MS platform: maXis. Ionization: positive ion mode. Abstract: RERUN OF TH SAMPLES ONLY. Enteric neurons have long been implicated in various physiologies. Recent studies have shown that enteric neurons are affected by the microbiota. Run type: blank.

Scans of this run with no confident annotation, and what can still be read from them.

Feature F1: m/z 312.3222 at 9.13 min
m/z:312.324 y:1.00 annotation:C20H42NO+ precursor, m/z:184.889 y:0.04, m/z:102.090 y:0.09 annotation:C5H12NO+, m/z:88.075 y:0.10 annotation:C4H10NO+,
m/z:80.948 y:0.03
-> Best ion formula, uncertain: C20H42NO+. Estimated probability 0.50.

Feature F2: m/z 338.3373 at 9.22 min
m/z:338.341 y:0.70 annotation:C22H44NO+ precursor, m/z:149.132 y:0.69 annotation:C11H17+, m/z:139.110 y:0.42 annotation:C9H15O+, m/z:135.116 y:0.91 annotation:C10H15+,
m/z:121.100 y:0.68 annotation:C9H13+, m/z:114.090 y:0.65 annotation:C6H12NO+, m/z:111.116 y:0.45 annotation:C8H15+, m/z:111.079 y:0.49 annotation:C7H11O+,
m/z:109.100 y:0.50 annotation:C8H13+, m/z:107.084 y:0.64 annotation:C8H11+, m/z:100.075 y:0.53 annotation:C5H10NO+, m/z:97.100 y:1.00 annotation:C7H13+,
m/z:97.064 y:0.44 annotation:C6H9O+, m/z:95.085 y:0.75 annotation:C7H11+, m/z:93.069 y:0.43 annotation:C7H9+, m/z:83.085 y:0.82 annotation:C6H11+,
m/z:81.069 y:0.43 annotation:C6H9+, m/z:69.069 y:0.51 annotation:C5H9+
-> Ion C22H44NO+, likely [M+H]+ of C22H43NO; structure open. Class: Fatty Acyls. Estimated probability 0.96.

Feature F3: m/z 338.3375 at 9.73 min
m/z:338.340 y:0.55 annotation:C22H44NO+ precursor, m/z:321.315 y:0.44 annotation:C22H41O+ loss of NH3, m/z:149.132 y:0.39 annotation:C11H17+, m/z:135.115 y:1.00 annotation:C10H15+,
m/z:128.105 y:0.45 annotation:C7H14NO+, m/z:123.115 y:0.39 annotation:C9H15+, m/z:121.100 y:0.68 annotation:C9H13+, m/z:111.080 y:0.62 annotation:C7H11O+,
m/z:109.101 y:0.45 annotation:C8H13+, m/z:107.087 y:0.57 annotation:C8H11+, m/z:100.077 y:0.45 annotation:C5H10NO+, m/z:97.100 y:0.80 annotation:C7H13+,
m/z:97.063 y:0.45 annotation:C6H9O+, m/z:95.083 y:0.48 annotation:C7H11+, m/z:93.069 y:0.61 annotation:C7H9+, m/z:83.084 y:0.78 annotation:C6H11+,
m/z:81.069 y:0.40 annotation:C6H9+, m/z:69.069 y:0.39 annotation:C5H9+
-> Ion C22H44NO+, likely [M+H]+ of C22H43NO; structure open. Class: Fatty Acyls. Estimated probability 0.96.

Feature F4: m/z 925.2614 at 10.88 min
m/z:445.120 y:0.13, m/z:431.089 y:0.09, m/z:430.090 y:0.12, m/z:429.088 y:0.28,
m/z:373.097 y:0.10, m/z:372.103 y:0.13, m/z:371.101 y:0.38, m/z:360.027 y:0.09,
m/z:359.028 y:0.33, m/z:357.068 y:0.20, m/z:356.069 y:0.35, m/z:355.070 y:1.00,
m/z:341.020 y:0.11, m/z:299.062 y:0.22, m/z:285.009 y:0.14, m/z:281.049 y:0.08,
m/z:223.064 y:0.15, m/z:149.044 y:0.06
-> Likely siloxane background ion. Estimated probability 0.95.

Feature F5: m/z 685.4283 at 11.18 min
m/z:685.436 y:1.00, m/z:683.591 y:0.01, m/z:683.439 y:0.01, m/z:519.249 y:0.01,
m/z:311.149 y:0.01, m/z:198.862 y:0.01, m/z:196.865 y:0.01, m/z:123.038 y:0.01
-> Best ion formula, uncertain: C42H63NaO4P+. This ion alone may not settle the call.

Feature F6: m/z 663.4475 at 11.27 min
m/z:663.452 y:0.19 annotation:C42H64O4P+ precursor, m/z:609.404 y:0.05 annotation:C38H58O4P+ loss of C4H6, m/z:608.396 y:0.19, m/z:607.389 y:0.41 annotation:C38H56O4P+ loss of C4H8,
m/z:553.341 y:0.05 annotation:C34H50O4P+, m/z:552.334 y:0.20, m/z:551.328 y:0.60 annotation:C34H48O4P+, m/z:497.270 y:0.07,
m/z:496.269 y:0.34, m/z:495.266 y:1.00 annotation:C30H40O4P+, m/z:440.204 y:0.11, m/z:439.204 y:0.38 annotation:C26H32O4P+,
m/z:383.137 y:0.06 annotation:C22H24O4P+, m/z:80.948 y:0.06
-> Tentatively Tris(2,4-di-tert-butylphenyl)phosphate, CC(C)(C)c1ccc(OP(=O)(Oc2ccc(C(C)(C)C)cc2C(C)(C)C)Oc2ccc(C(C)(C)C)cc2C(C)(C)C)c(C(C)(C)C)c1 (C42H63O4P, [M+H]+). This scan alone may not settle the call. Estimated probability 0.51.
Candidates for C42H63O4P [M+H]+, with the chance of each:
51% Tris(2,4-di-tert-butylphenyl)phosphate, CC(C)(C)c1ccc(OP(=O)(Oc2ccc(C(C)(C)C)cc2C(C)(C)C)Oc2ccc(C(C)(C)C)cc2C(C)(C)C)c(C(C)(C)C)c1
3% tris(3,5-ditert-butylphenyl) phosphate, CC(C)(C)c1cc(OP(=O)(Oc2cc(C(C)(C)C)cc(C(C)(C)C)c2)Oc2cc(C(C)(C)C)cc(C(C)(C)C)c2)cc(C(C)(C)C)c1
46% none of these

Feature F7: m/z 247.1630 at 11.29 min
m/z:165.112 y:0.11 annotation:C8H13N4+ loss of C4H6N2, m/z:149.090 y:0.04, m/z:148.086 y:0.23 annotation:C8H10N3+ loss of C4H9N3, m/z:125.089 y:0.07,
m/z:124.086 y:1.00 annotation:C6H10N3+, m/z:107.060 y:0.11 annotation:C6H7N2+, m/z:83.060 y:0.04
-> Best ion formula, uncertain: C12H19N6+. Estimated probability 0.74.

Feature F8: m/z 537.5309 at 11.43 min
m/z:489.810 y:0.04, m/z:300.308 y:0.06, m/z:299.305 y:0.25 annotation:C18H39N2O+, m/z:284.285 y:0.05,
m/z:283.282 y:0.20, m/z:282.278 y:1.00 annotation:C18H36NO+, m/z:281.295 y:0.20 annotation:C18H37N2+, m/z:256.813 y:0.04,
m/z:254.822 y:0.07, m/z:237.113 y:0.04, m/z:206.901 y:0.04, m/z:191.028 y:0.03,
m/z:165.086 y:0.03, m/z:147.003 y:0.03, m/z:138.903 y:0.06, m/z:123.038 y:0.05,
m/z:82.945 y:0.03, m/z:80.946 y:0.05
-> [M+H]+ of C34H68N2O2; a weak lead is N-[2-(hexadecanoylamino)ethyl]hexadecanamide, CCCCCCCCCCCCCCCC(=O)NCCNC(=O)CCCCCCCCCCCCCCC or something close to it. Class: Fatty Acyls. This scan alone may not settle the call. Estimated probability 0.52.
Candidates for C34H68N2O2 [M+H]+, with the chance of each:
52% N-[2-(hexadecanoylamino)ethyl]hexadecanamide, CCCCCCCCCCCCCCCC(=O)NCCNC(=O)CCCCCCCCCCCCCCC
48% none of these

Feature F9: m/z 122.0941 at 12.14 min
m/z:122.095 y:1.00 annotation:C8H12N+ precursor, m/z:120.080 y:0.10, m/z:108.075 y:0.02, m/z:107.072 y:0.23,
m/z:106.064 y:0.24 annotation:C7H8N+ loss of CH4, m/z:105.043 y:0.04, m/z:95.048 y:0.03, m/z:94.064 y:0.01 annotation:C6H8N+ loss of C2H4,
m/z:92.048 y:0.01 annotation:C6H6N+ loss of C2H6, m/z:83.060 y:0.01, m/z:81.069 y:0.03 annotation:C6H9+ loss of C2H3N, m/z:80.056 y:0.02,
m/z:79.054 y:0.13 annotation:C6H7+ loss of C2H5N, m/z:78.040 y:0.01, m/z:77.038 y:0.06 annotation:C6H5+ loss of C2H7N, m/z:65.038 y:0.01
-> Ion C8H12N+, likely [M+H]+ of C8H11N; structure open. Estimated probability 0.89.
Candidates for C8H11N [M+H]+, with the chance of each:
21% 2,4,6-Trimethylpyridine, Cc1cc(C)nc(C)c1
4% 3,5-Xylidine, Cc1cc(C)cc(N)c1
3% 2,3-Xylidine, Cc1cccc(N)c1C
3% 2,4-Dimethylaniline, Cc1ccc(N)c(C)c1
69% none of these

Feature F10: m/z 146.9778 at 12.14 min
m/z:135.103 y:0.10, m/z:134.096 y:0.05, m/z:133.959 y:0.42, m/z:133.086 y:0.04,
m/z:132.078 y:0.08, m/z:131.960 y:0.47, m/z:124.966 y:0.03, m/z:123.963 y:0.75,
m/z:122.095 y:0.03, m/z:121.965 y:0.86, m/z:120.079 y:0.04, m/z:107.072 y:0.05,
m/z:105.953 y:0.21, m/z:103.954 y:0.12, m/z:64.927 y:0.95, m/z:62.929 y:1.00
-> Likely inorganic or metal-containing ion. Estimated probability 0.80.

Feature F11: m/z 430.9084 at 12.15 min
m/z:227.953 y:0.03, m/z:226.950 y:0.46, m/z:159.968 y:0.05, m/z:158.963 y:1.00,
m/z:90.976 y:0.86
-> Likely inorganic or metal-containing ion. Estimated probability 0.80.

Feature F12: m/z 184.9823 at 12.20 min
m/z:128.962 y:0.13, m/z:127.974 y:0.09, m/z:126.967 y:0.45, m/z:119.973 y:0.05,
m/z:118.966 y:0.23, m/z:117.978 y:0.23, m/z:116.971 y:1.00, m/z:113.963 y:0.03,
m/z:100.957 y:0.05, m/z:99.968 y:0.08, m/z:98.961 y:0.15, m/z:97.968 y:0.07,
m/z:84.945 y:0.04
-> Likely inorganic or metal-containing ion. Estimated probability 0.80.

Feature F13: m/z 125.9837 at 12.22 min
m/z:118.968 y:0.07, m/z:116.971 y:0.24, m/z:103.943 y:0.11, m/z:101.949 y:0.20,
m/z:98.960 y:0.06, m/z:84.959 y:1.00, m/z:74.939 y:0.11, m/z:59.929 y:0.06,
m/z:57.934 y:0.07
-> Likely inorganic or metal-containing ion. Estimated probability 0.80.

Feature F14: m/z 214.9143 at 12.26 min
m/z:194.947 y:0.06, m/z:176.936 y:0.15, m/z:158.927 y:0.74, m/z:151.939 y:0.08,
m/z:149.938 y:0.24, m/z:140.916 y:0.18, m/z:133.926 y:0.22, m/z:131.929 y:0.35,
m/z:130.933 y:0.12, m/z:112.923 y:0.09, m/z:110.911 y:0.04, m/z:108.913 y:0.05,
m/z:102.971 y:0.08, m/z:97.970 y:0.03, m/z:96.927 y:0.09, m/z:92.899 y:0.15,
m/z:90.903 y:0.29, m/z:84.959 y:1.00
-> Likely inorganic or metal-containing ion. Estimated probability 0.80.

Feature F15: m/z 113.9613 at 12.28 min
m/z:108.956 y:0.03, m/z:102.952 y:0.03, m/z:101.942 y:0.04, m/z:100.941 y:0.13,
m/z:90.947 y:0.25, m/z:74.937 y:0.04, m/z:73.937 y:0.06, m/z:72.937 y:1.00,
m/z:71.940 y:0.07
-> Likely inorganic or metal-containing ion. Estimated probability 0.80.

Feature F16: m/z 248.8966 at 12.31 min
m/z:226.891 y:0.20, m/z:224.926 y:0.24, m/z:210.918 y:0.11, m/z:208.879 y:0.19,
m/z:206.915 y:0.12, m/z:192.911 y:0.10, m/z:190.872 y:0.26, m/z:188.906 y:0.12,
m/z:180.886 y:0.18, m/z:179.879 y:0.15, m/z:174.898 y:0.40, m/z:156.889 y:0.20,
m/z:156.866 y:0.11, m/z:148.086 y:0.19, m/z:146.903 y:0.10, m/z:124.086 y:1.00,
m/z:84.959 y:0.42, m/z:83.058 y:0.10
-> Likely inorganic or metal-containing ion. Estimated probability 0.80.

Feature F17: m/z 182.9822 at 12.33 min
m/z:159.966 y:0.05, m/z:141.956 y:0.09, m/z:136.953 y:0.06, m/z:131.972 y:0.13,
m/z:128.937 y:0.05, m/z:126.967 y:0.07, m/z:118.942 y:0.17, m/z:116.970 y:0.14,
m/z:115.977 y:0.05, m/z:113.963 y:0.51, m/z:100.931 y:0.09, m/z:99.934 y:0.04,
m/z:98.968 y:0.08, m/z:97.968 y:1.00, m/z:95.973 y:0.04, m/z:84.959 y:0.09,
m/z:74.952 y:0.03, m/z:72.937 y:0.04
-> Likely inorganic or metal-containing ion. Estimated probability 0.80.
